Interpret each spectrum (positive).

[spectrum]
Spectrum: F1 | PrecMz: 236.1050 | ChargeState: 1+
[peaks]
99.044 ... 11 <C5H7O2+>
119.086 ... 19 <C9H11+>
123.081 ... 35 <C8H11O+>
147.081 ... 15
159.065 ... 24
165.091 ... 51
183.102 ... 100
201.068 ... 20 <C10H14ClO2+>
219.079 ... 26 <C10H16ClO3+>
219.111 ... 7
Call: Ion formula C10H19ClNO3+; adduct and structure open. (p = 0.97). It comes off at 5.9 min.

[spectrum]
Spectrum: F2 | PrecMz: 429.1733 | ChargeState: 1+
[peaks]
155.070 ... 3 <C8H11O3+>
173.081 ... 5 <C8H13O4+>
195.063 ... 1
257.100 ... 43 <C10H18NaO6+>
283.115 ... 13 <C12H20NaO6+>
301.126 ... 1
429.173 ... 100 <precursor>
Call: [M+Na]+ of C18H30O10; a weak lead is O=C(O)CCCCC(=O)OCCOCCOCCOC(=O)CCCCC(=O)O or something close to it. Class: Carboxylic acids and derivatives. (p = 0.51). It comes off at 6.0 min.
Ranked candidates for C18H30O10 [M+Na]+: O=C(O)CCCCC(=O)OCCOCCOCCOC(=O)CCCCC(=O)O, p=0.38 | something else, p=0.62

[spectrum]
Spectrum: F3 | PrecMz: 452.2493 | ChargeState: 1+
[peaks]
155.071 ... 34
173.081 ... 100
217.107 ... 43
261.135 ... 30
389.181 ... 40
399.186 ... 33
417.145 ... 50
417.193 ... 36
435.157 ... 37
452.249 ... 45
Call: Ion C20H38NO10+, likely [M+NH4]+ of C20H34O10; structure open. It comes off at 6.0 min.

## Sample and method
Source given for the study: environmental samples
Acquired on: Q Exactive
This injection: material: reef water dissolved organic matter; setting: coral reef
Study: Moorea2021 Diel PearlJam Recharge
